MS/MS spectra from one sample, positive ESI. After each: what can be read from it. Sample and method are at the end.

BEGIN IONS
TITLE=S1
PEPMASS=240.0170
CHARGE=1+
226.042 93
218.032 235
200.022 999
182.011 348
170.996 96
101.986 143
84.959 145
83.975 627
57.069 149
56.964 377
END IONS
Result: Probably not a sample metabolite as such: calcium adduct ion, CaC8H10NO5+. Retention time: 321 s.

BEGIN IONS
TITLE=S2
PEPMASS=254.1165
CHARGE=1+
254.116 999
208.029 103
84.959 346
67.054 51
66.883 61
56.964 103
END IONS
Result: Best ion formula, uncertain: C16H16NO2+. Retention time: 350 s.

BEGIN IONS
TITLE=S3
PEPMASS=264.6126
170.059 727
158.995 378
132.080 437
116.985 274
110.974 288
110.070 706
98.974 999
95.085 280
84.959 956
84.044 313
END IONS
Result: No confident formula. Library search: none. Retention time: 334 s.

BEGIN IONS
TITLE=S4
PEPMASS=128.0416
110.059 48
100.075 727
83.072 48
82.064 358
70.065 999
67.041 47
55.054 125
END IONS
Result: Low-mass fragments fit 55.054 C4H7+. No confident formula. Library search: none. Retention time: 378 s.

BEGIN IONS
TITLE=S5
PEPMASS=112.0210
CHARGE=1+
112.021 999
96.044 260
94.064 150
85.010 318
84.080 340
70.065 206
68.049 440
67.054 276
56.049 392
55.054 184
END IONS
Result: Ion C5H6NS+, likely [M+H]+ of C5H5NS; structure open. Retention time: 320 s.

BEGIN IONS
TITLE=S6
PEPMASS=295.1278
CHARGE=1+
267.929 75
244.987 64
148.060 101 C5H10NO4+
120.080 999 C8H10N+
95.085 91 C7H11+
84.964 65
84.959 299
69.069 75 C5H9+
57.070 101 C4H9+
56.964 445
END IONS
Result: Best ion formula, uncertain: C14H19N2O5+. Class: Carboxylic acids and derivatives. Retention time: 323 s.

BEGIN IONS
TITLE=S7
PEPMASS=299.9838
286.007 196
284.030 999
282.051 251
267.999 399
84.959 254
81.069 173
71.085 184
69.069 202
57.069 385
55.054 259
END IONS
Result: Low-mass fragments fit 81.069 C6H9+, 71.085 C5H11+, 69.069 C5H9+, 57.069 C4H9+, 55.054 C4H7+. No confident formula. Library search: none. Retention time: 350 s.

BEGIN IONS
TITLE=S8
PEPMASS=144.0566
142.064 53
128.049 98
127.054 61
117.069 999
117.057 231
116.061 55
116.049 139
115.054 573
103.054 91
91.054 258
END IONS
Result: Low-mass fragments fit 127.054 C10H7+, 116.049 C8H6N+, 115.054 C9H7+, 103.054 C8H7+, 91.054 C7H7+. Possible markers: 91.054 (benzyl or tropylium). No confident formula. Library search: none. Retention time: 395 s.

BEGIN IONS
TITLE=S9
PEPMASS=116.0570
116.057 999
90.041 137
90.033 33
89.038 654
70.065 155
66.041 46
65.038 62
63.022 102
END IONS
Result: Low-mass fragments fit 70.065 C4H8N+. Possible markers: 70.065 (proline immonium). No confident formula. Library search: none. Retention time: 393 s.

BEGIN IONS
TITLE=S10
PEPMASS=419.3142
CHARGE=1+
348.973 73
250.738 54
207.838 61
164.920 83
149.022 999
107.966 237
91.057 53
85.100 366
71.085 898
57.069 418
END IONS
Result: Ranked ion formulas (unconfirmed): C26H43O4+ (62% of fragment height). Top candidate: [M+H]+ of C26H42O4. Assuming C26H43O4+: fragment formulas: 149.022 C8H5O3+, 85.100 C6H13+, 71.085 C5H11+, 57.069 C4H9+. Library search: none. Retention time: 376 s.

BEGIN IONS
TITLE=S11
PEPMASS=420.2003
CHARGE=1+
420.200 831 C22H30NO7+ precursor
244.168 999 C16H22NO+
227.142 49 C16H19O+
201.126 247 C14H17O+
199.111 188 C14H15O+
END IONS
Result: [M+H]+ of C22H29NO7; a weak lead is O=C(O)C1OC(Oc2ccc3c(c2)C24CCCCC2C(C3)NCC4)C(O)C(O)C1O or something close to it. Class: Morphinans. Retention time: 429 s.
Candidates for C22H29NO7 [M+H]+, with the chance of each: O=C(O)C1OC(Oc2ccc3c(c2)C24CCCCC2C(C3)NCC4)C(O)C(O)C1O: 0.66; O=C(O)C1OC(Oc2ccc3c(c2)C24CCNC(CC2)CC4CC3)C(O)C(O)C1O: 0.04; other: 0.30

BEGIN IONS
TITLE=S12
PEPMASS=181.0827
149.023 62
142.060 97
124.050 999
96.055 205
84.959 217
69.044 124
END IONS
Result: Low-mass fragments fit 142.060 C5H8N3O2+, 124.050 C5H6N3O+, 96.055 C4H6N3+. Ranked ion formulas (unconfirmed): C6H9N6O+ (63% of fragment height). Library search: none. Retention time: 432 s.

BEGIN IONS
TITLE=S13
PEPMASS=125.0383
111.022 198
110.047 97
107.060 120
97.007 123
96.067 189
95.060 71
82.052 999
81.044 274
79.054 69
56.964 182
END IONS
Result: Losses from the precursor: C2H4 to 97.007. No confident formula. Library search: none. Retention time: 325 s.

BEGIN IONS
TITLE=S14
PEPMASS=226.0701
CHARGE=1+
212.030 142
210.011 126
194.019 195 C9H6O5+•
152.956 95
151.038 999 C8H7O3+ (C2H5NO2 lost)
141.053 135 C7H9O3+ (C3H3NO2 lost)
134.096 466
57.069 264 C4H9+
56.964 193
END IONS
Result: Tentatively 3-Methoxy-4-hydroxyhippuric acid, COc1cc(C(=O)NCC(=O)O)ccc1O (C10H11NO5, [M+H]+). Class: Carboxylic acids and derivatives. Retention time: 412 s.
Candidates for C10H11NO5 [M+H]+, with the chance of each: 3-Methoxy-4-hydroxyhippuric acid, COc1cc(C(=O)NCC(=O)O)ccc1O: 0.50; COc1ccc(C(=O)NCC(=O)O)cc1O: 0.03; other: 0.47

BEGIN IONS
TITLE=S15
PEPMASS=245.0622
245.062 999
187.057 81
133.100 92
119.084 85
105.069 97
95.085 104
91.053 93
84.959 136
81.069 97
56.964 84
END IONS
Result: Low-mass fragments fit 119.084 C9H11+, 105.069 C8H9+, 91.053 C7H7+, 81.069 C6H9+. Possible markers: 91.053 (benzyl or tropylium). No confident formula. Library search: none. Retention time: 332 s.

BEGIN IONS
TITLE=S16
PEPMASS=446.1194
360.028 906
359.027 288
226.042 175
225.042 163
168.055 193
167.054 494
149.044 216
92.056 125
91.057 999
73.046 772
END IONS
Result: Likely siloxane background ion. Retention time: 396 s.

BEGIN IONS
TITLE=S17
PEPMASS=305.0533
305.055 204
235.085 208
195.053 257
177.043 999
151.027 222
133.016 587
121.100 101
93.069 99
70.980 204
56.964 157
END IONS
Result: Low-mass fragments fit 93.069 C7H9+. No confident formula. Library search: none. Retention time: 413 s.

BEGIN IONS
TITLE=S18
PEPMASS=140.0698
140.070 150 C7H10NO2+ precursor
138.054 62
122.059 125 C7H8NO+ (H2O lost)
112.021 233
108.044 83 C6H6NO+ (CH4O lost)
96.044 999 C5H6NO+ (C2H4O lost)
94.064 501 C6H8N+ (CH2O2 lost)
80.049 109 C5H6N+ (C2H4O2 lost)
68.049 134 C4H6N+ (C3H4O2 lost)
67.054 71 C5H7+ (C2H3NO2 lost)
END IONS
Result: Ion C7H10NO2+, likely [M+H]+ of C7H9NO2; structure open. Retention time: 320 s.
Candidates for C7H10NO2 [M+H]+, with the chance of each: deferiprone, Cc1c(O)c(O)cc[n+]1C: 0.06; 1,6-dimethylpyridin-1-ium-3,4-diol, Cc1cc(O)c(O)c[n+]1C: 0.04; other: 0.90

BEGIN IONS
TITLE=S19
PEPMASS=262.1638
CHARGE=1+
262.164 687 C12H24NO5+ precursor
176.128 162 C8H18NO3+ (C4H6O2 lost)
158.117 335 C8H16NO2+
140.106 999 C8H14NO+
115.075 117 C6H11O2+
112.111 90 C7H14N+
87.043 320 C4H7O2+
84.959 156
69.069 378 C5H9+
56.964 150
END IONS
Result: Best ion formula, uncertain: C12H24NO5+. Retention time: 389 s.

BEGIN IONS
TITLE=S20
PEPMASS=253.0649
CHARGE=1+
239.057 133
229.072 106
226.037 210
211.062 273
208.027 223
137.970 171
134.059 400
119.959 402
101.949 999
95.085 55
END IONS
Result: Low-mass fragments fit 95.085 C7H11+. No confident formula. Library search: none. Retention time: 351 s.

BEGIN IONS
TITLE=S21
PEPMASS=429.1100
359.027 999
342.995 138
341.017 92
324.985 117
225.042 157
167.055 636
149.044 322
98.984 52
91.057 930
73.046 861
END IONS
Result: Likely siloxane background ion. Retention time: 367 s.

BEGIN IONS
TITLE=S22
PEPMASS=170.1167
170.117 999 C9H16NO2+ precursor
142.064 349
135.080 127 C9H11O+ (H2O + NH3 lost)
115.053 740
110.096 158 C7H12N+ (C2H4O2 lost)
109.100 144 C8H13+ (CH3NO2 lost)
107.085 157 C8H11+ (CH5NO2 lost)
93.069 603 C7H9+ (C2H7NO2 lost)
93.057 148 C6H7N+•
60.044 189 C2H6NO+
END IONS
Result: Ion C9H16NO2+, likely [M+H]+ of C9H15NO2; structure open. Retention time: 398 s.

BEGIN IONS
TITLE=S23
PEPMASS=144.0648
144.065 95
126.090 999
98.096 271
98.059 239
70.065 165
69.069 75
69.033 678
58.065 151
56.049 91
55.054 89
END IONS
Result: The ion is C6H10NO3+. Retention time: 341 s.

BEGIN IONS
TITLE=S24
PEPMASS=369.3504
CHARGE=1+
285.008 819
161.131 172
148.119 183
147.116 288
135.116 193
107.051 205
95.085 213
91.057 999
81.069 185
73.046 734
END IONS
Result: The ion is C27H45+. This scan alone may not settle the call. Some main peaks are unassigned, so the spectrum may be mixed. Retention time: 397 s.

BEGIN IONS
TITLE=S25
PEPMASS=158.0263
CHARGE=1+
158.026 999 C6H8NO2S+ precursor
140.016 61 C6H6NOS+ (H2O lost)
113.029 648
112.075 43
112.021 238 C5H6NS+ (CH2O2 lost)
98.059 61 C5H8NO+ (COS lost)
84.959 36
84.044 35 C4H6NO+ (C2H2OS lost)
70.994 32 C3H3S+ (C3H5NO2 lost)
70.064 30 C4H8N+ (C2O2S lost)
END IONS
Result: [M+H]+ of C6H7NO2S, probably Cc1ncsc1CC(=O)O. Retention time: 349 s.
Candidates for C6H7NO2S [M+H]+, with the chance of each: Cc1ncsc1CC(=O)O: 0.71; other: 0.29

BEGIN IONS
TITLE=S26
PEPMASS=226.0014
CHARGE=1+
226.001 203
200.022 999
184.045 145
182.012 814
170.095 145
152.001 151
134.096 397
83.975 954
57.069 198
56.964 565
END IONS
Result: Losses from the precursor: CO2 to 182.012, C2H2O3 to 152.001. No confident formula. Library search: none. Retention time: 321 s.

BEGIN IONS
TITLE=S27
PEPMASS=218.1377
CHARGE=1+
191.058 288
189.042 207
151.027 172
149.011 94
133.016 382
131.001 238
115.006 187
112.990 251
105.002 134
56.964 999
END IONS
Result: The ion is C10H20NO4+. This scan alone may not settle the call. Some main peaks are unassigned, so the spectrum may be mixed. Retention time: 382 s.

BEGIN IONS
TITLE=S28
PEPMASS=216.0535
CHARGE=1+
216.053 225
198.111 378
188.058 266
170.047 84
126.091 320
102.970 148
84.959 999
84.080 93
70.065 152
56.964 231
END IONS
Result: Probably not a sample metabolite as such: calcium adduct ion, CaC7H14NO4+. Retention time: 433 s.

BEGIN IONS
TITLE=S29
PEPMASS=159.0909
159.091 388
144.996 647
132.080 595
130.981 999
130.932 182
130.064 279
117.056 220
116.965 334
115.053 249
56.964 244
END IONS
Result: Best ion formula, uncertain: C10H11N2+. Some main peaks are unassigned, so the spectrum may be mixed. Retention time: 406 s.

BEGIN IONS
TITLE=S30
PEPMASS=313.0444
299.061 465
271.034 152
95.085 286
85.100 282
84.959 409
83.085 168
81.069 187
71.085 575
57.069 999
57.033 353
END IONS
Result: Losses from the precursor: C2H2O to 271.034. Low-mass fragments fit 95.085 C7H11+, 85.100 C6H13+, 83.085 C6H11+, 81.069 C6H9+, 71.085 C5H11+, 57.069 C4H9+, 57.033 C3H5O+. No confident formula. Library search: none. Retention time: 413 s.

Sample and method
Organism or sample type: Homo sapiens
Instrument: Orbitrap Fusion Lumos
Study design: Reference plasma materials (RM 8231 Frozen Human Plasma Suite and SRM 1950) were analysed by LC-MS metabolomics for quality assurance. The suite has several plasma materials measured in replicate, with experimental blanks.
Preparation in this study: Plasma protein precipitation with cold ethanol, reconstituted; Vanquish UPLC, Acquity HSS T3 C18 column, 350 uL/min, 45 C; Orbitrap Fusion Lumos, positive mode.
Sample metadata: extract: cold ethanol protein precipitation; method: C18 HSS T3, positive mode; group: suite 2 material A; material: plasma (NIST RM 8231 suite)
Title: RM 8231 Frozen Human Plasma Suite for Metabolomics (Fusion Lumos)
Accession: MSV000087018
